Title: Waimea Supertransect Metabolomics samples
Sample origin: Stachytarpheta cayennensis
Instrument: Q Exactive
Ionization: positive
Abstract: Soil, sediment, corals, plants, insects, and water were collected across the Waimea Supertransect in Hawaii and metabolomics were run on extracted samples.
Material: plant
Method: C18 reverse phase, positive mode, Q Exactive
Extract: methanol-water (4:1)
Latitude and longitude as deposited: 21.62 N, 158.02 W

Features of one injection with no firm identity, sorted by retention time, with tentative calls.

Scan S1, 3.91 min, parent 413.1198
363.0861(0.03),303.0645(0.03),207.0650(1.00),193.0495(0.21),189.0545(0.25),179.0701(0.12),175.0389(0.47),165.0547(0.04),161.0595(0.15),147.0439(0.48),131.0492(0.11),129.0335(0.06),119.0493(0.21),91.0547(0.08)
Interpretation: Ion formula probably C20H22NaO8+. This ion alone may not settle the call. Confidence 0.53.
Assigned peaks: 91.0547 C7H7+; 119.0493 C8H7O+; 129.0335 C9H5O+; 131.0492 C9H7O+; 147.0439 C9H7O2+; 161.0595 C10H9O2+; 165.0547 C9H9O3+; 175.0389 C10H7O3+; 179.0701 C10H11O3+; 189.0545 C11H9O3+; 193.0495 C10H9O4+; 207.0650 C11H11O4+

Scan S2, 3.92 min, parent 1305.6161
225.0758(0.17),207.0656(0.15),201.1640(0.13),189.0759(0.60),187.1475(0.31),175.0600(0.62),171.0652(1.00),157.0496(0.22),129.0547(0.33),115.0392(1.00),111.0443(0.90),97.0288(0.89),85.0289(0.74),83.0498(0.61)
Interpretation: [M+H]+ of C62H96O29; a weak lead is CC(=O)OCC1(O)COC(OC2C(O)C(OC3C(OC(=O)C45CCC(C)(C)CC4C4=CCC6C7(C)CC(O)C(OC8OC(CO)C(O)C(O)C8O)C(C)(C(=O)O)C7CCC6(C)C4(C)CC5)OC(C)C(OC(C)=O)C3O)OC(C)C2OC2OCC(O)C(O)C2O)C1O or something close to it. Confidence 0.51.
Assigned peaks: 83.0498 C5H7O+; 85.0289 C4H5O2+; 97.0288 C5H5O2+; 111.0443 C6H7O2+; 115.0392 C5H7O3+; 129.0547 C6H9O3+; 157.0496 C7H9O4+; 171.0652 C8H11O4+; 175.0600 C7H11O5+; 187.1475 C14H19+; 189.0759 C8H13O5+; 201.1640 C15H21+; 207.0656 C11H11O4+; 225.0758 C11H13O5+

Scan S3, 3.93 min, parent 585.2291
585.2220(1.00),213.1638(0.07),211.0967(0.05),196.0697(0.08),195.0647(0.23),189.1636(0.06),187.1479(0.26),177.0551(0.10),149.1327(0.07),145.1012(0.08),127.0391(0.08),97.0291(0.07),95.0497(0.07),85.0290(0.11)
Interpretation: Low-mass fragments fit 149.1327 C11H17+, 145.1012 C11H13+, 127.0391 C6H7O3+, 97.0291 C5H5O2+, 95.0497 C6H7O+, 85.0290 C4H5O2+. Formula: undetermined. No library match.

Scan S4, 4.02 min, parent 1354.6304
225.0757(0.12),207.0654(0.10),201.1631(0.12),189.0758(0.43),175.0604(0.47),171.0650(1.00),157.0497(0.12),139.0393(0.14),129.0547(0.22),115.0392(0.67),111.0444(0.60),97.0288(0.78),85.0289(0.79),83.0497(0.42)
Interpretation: Low-mass fragments fit 157.0497 C7H9O4+, 139.0393 C7H7O3+, 129.0547 C6H9O3+, 115.0392 C5H7O3+, 111.0444 C6H7O2+, 97.0288 C5H5O2+, 85.0289 C4H5O2+, 83.0497 C5H7O+. Formula: undetermined. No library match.

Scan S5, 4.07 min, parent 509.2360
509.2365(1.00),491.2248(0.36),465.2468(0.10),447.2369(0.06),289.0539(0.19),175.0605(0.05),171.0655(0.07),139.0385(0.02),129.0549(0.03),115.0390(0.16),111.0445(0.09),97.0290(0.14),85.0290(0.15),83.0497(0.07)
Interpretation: C24H38NaO10+; most likely C24H38O10 as [M+Na]+. No structure assigned. A better scan would help confirm this. Confidence 0.76.
Assigned peaks: 83.0497 C5H7O+; 85.0290 C4H5O2+; 97.0290 C5H5O2+; 111.0445 C6H7O2+; 115.0390 C5H7O3+; 129.0549 C6H9O3+; 139.0385 C7H7O3+; 171.0655 C8H11O4+; 175.0605 C7H11O5+; 289.0539 C9H14NaO9+; 447.2369 C23H36NaO7+ (CH2O3 lost); 465.2468 C23H38NaO8+ (CO2 lost); 491.2248 C24H36NaO9+ (H2O lost); 509.2365 C24H38NaO10+ (precursor)

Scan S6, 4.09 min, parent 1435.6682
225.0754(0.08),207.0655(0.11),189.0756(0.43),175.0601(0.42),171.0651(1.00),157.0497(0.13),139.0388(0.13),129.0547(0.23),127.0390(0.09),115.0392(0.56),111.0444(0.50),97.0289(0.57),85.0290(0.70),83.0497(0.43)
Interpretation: Low-mass fragments fit 157.0497 C7H9O4+, 139.0388 C7H7O3+, 129.0547 C6H9O3+, 127.0390 C6H7O3+, 115.0392 C5H7O3+, 111.0444 C6H7O2+, 97.0289 C5H5O2+, 85.0290 C4H5O2+, 83.0497 C5H7O+. Formula: undetermined. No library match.

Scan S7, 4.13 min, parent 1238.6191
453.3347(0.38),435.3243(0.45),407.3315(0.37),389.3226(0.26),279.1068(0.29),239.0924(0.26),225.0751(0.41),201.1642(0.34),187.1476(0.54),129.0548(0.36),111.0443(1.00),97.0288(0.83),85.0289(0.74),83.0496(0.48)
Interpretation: Low-mass fragments fit 129.0548 C6H9O3+, 111.0443 C6H7O2+, 97.0288 C5H5O2+, 85.0289 C4H5O2+, 83.0496 C5H7O+. Formula: undetermined. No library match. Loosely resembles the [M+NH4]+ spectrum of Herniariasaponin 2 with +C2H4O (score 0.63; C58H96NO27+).

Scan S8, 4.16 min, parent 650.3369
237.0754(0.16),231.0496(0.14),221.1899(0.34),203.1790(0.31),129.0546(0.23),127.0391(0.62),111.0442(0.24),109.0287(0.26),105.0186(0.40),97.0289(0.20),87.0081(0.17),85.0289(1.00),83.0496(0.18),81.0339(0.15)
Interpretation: C30H52NO14+; most likely C30H48O14 as [M+NH4]+. No structure assigned. A better scan would help confirm this. Confidence 0.74.
Assigned peaks: 81.0339 C5H5O+; 83.0496 C5H7O+; 85.0289 C4H5O2+; 87.0081 C3H3O3+; 97.0289 C5H5O2+; 105.0186 C3H5O4+; 109.0287 C6H5O2+; 111.0442 C6H7O2+; 127.0391 C6H7O3+; 129.0546 C6H9O3+; 203.1790 C15H23+; 221.1899 C15H25O+; 231.0496 C9H11O7+; 237.0754 C12H13O5+

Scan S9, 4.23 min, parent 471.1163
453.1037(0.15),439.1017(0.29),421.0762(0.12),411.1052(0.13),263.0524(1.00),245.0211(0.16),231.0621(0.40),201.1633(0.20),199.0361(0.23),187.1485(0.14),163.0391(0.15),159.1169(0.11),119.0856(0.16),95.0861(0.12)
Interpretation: Low-mass fragments fit 159.1169 C12H15+, 119.0856 C9H11+, 95.0861 C7H11+. Formula: undetermined. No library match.

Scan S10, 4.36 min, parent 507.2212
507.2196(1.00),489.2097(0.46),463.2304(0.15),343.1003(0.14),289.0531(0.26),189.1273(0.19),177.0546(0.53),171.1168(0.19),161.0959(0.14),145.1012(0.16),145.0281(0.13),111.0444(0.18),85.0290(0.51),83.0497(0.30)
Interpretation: C24H36NaO10+; most likely C24H36O10 as [M+Na]+. No structure assigned. A better scan would help confirm this. Confidence 0.73.
Assigned peaks: 83.0497 C5H7O+; 85.0290 C4H5O2+; 111.0444 C6H7O2+; 145.0281 C9H5O2+; 145.1012 C11H13+; 161.0959 C11H13O+; 171.1168 C13H15+; 177.0546 C10H9O3+; 189.1273 C13H17O+; 289.0531 C9H14NaO9+; 343.1003 C13H20NaO9+; 463.2304 C23H36NaO8+ (CO2 lost); 489.2097 C24H34NaO9+ (H2O lost); 507.2196 C24H36NaO10+ (precursor)

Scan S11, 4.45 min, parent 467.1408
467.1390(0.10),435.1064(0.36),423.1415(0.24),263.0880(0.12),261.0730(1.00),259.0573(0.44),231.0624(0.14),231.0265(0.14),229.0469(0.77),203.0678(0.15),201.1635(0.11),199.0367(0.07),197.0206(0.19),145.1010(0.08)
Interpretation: Low-mass fragments fit 145.1010 C11H13+. Formula: undetermined. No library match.

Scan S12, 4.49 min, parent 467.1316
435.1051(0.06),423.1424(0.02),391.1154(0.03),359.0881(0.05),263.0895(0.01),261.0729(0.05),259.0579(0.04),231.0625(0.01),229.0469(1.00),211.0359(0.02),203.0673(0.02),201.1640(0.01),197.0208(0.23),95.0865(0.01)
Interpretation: Ion formula probably C23H24NaO9+. This ion alone may not settle the call. Confidence 0.70.
Assigned peaks: 197.0208 C10H6NaO3+; 229.0469 C11H10NaO4+; 261.0729 C12H14NaO5+; 435.1051 C22H20NaO8+ (CH4O lost)

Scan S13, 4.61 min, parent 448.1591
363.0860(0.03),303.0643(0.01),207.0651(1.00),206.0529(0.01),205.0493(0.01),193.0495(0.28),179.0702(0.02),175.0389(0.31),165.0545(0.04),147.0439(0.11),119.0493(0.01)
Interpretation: C22H26NO9+; most likely C22H22O9 as [M+NH4]+. No structure assigned. Confidence 0.73.
Structure candidates for C22H22O9 [M+NH4]+, most likely first: COc1cc(C=CC(=O)Oc2c(OC)cc(C=CC(=O)O)cc2OC)cc(OC)c1O 0.21; something else 0.79
Assigned peaks: 147.0439 C9H7O2+; 175.0389 C10H7O3+; 193.0495 C10H9O4+; 207.0651 C11H11O4+

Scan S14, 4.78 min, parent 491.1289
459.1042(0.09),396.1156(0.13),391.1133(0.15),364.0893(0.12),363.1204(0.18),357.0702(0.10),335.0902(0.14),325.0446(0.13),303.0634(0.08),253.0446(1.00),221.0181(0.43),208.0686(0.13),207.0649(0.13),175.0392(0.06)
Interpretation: Formula: undetermined. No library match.

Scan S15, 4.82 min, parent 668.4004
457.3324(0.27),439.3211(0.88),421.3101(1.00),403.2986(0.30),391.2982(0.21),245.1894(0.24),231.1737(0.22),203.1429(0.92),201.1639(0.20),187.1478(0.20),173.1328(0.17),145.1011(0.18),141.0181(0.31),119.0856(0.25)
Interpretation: C35H58NO11+; most likely C35H54O11 as [M+NH4]+. No structure assigned. Confidence 0.99.
Assigned peaks: 119.0856 C9H11+; 141.0181 C6H5O4+; 145.1011 C11H13+; 173.1328 C13H17+; 187.1478 C14H19+; 201.1639 C15H21+; 203.1429 C14H19O+; 231.1737 C16H23O+; 245.1894 C17H25O+; 439.3211 C29H43O3+; 457.3324 C29H45O4+

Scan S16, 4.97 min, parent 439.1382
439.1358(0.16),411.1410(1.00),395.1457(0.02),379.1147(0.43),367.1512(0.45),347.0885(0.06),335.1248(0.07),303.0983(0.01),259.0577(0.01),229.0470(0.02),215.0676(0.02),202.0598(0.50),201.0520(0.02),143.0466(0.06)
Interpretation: C22H24NaO8+; most likely C22H24O8 as [M+Na]+. No structure assigned. Confidence 0.81.
Assigned peaks: 143.0466 C8H8NaO+; 202.0598 C10H11NaO3+•; 335.1248 C19H20NaO4+; 347.0885 C19H16NaO5+ (C3H8O3 lost); 367.1512 C20H24NaO5+ (C2O3 lost); 379.1147 C20H20NaO6+ (C2H4O2 lost); 411.1410 C21H24NaO7+ (CO lost); 439.1358 C22H24NaO8+ (precursor)

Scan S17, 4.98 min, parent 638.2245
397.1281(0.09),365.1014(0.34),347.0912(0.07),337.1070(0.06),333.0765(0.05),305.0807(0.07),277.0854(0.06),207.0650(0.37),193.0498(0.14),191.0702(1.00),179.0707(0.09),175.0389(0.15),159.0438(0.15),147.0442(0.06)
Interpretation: C33H36NO12+; most likely C33H32O12 as [M+NH4]+. No structure assigned. Confidence 0.87.
Assigned peaks: 147.0442 C9H7O2+; 159.0438 C10H7O2+; 175.0389 C10H7O3+; 179.0707 C10H11O3+; 191.0702 C11H11O3+; 193.0498 C10H9O4+; 207.0650 C11H11O4+; 277.0854 C18H13O3+; 305.0807 C19H13O4+; 333.0765 C20H13O5+; 337.1070 C20H17O5+; 347.0912 C21H15O5+; 365.1014 C21H17O6+; 397.1281 C22H21O7+

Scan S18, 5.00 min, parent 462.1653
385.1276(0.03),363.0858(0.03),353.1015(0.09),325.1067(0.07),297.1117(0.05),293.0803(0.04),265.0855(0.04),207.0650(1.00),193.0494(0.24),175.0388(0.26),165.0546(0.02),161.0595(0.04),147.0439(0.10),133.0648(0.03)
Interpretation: Tentative formulas, best first: C25H24N3O6+ (100% of fragment height). If right, neutral C25H23N3O6, [M+H]+. Under C25H24N3O6+: fragment formulas: 325.1067 C19H17O5+, 297.1117 C18H17O4+, 207.0650 C11H11O4+, 193.0494 C10H9O4+, 175.0388 C10H7O3+, 147.0439 C9H7O2+. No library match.

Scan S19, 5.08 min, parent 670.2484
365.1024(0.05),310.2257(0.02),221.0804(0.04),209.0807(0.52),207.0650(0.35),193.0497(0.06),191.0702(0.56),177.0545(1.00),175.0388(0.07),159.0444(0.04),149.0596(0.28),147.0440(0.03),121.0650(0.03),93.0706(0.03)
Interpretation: C34H40NO13+; most likely C34H36O13 as [M+NH4]+. No structure assigned. Confidence 0.88.
Assigned peaks: 149.0596 C9H9O2+; 159.0444 C10H7O2+; 175.0388 C10H7O3+; 177.0545 C10H9O3+; 191.0702 C11H11O3+; 193.0497 C10H9O4+; 207.0650 C11H11O4+; 209.0807 C11H13O4+; 221.0804 C12H13O4+; 365.1024 C21H17O6+

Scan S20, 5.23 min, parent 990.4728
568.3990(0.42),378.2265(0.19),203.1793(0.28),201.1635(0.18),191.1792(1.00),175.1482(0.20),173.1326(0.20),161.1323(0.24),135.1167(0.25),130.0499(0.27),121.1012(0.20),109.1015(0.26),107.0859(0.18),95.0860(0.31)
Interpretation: Low-mass fragments fit 173.1326 C13H17+, 161.1323 C12H17+, 135.1167 C10H15+, 130.0499 C5H8NO3+, 121.1012 C9H13+, 109.1015 C8H13+, 107.0859 C8H11+, 95.0860 C7H11+. Formula: undetermined. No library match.

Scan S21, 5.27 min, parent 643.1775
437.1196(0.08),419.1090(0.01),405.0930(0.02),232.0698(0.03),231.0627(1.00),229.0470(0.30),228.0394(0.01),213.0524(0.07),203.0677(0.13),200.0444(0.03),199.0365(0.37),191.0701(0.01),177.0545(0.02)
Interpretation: C33H32NaO12+; most likely C33H32O12 as [M+Na]+. No structure assigned. Confidence 0.80.
Assigned peaks: 199.0365 C10H8NaO3+; 203.0677 C10H12NaO3+; 213.0524 C11H10NaO3+; 229.0470 C11H10NaO4+; 231.0627 C11H12NaO4+

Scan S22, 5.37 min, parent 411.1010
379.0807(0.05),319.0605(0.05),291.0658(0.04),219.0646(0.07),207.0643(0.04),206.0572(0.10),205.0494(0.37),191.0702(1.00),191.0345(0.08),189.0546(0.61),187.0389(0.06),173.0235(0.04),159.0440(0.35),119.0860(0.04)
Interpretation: Tentative formulas, best first: C21H19N2O5S+ (87% of fragment height). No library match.

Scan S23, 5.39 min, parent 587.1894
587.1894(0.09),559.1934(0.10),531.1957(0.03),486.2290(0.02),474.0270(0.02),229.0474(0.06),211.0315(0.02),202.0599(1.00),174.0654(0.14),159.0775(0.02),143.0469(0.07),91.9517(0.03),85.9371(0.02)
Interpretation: Tentative formulas, best first: C31H32NaO10+ (67% of fragment height). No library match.

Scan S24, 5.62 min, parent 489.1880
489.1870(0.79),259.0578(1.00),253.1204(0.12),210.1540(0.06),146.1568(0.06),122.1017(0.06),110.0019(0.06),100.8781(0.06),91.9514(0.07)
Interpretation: Ion formula probably C27H30NaO7+. A better scan would help confirm this. Confidence 0.77.
Assigned peaks: 253.1204 C15H18NaO2+; 259.0578 C12H12NaO5+; 489.1870 C27H30NaO7+ (precursor)

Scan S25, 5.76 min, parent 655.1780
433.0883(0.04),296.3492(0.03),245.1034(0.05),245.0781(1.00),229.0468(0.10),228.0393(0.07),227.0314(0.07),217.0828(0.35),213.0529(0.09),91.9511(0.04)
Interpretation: Ion formula probably C34H32NaO12+. This ion alone may not settle the call. Confidence 0.88.
Assigned peaks: 213.0529 C11H10NaO3+; 227.0314 C11H8NaO4+; 229.0468 C11H10NaO4+; 245.0781 C12H14NaO4+

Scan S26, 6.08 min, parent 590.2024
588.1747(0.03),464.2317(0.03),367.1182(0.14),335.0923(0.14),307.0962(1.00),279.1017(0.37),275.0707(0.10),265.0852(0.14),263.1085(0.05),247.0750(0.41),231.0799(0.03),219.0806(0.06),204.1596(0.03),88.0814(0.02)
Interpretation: Ion formula probably C32H32NO10+. Confidence 0.51.
Assigned peaks: 219.0806 C16H11O+; 247.0750 C17H11O2+; 275.0707 C18H11O3+; 279.1017 C18H15O3+; 307.0962 C19H15O4+; 335.0923 C20H15O5+; 367.1182 C21H19O6+

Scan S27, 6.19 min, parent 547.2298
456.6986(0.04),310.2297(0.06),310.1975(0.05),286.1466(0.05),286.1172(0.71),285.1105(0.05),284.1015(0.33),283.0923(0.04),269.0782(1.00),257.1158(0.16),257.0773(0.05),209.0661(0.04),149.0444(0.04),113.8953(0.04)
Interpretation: Formula: undetermined. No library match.

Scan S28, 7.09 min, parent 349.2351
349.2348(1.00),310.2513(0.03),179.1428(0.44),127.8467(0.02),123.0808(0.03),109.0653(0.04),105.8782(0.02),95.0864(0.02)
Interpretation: C19H34NaO4+; most likely C19H34O4 as [M+Na]+. No structure assigned. This ion alone may not settle the call. Confidence 0.74.
Assigned peaks: 95.0864 C7H11+; 109.0653 C7H9O+; 123.0808 C8H11O+; 179.1428 C12H19O+; 349.2348 C19H34NaO4+ (precursor)

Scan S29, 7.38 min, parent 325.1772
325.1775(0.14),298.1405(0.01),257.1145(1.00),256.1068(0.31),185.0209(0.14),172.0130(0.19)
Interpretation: Ion formula probably C19H26NaO3+. This ion alone may not settle the call. Confidence 0.60.
Assigned peaks: 172.0130 C8H5NaO3+•; 185.0209 C9H6NaO3+; 256.1068 C14H17NaO3+•; 257.1145 C14H18NaO3+ (C5H8 lost); 325.1775 C19H26NaO3+ (precursor)
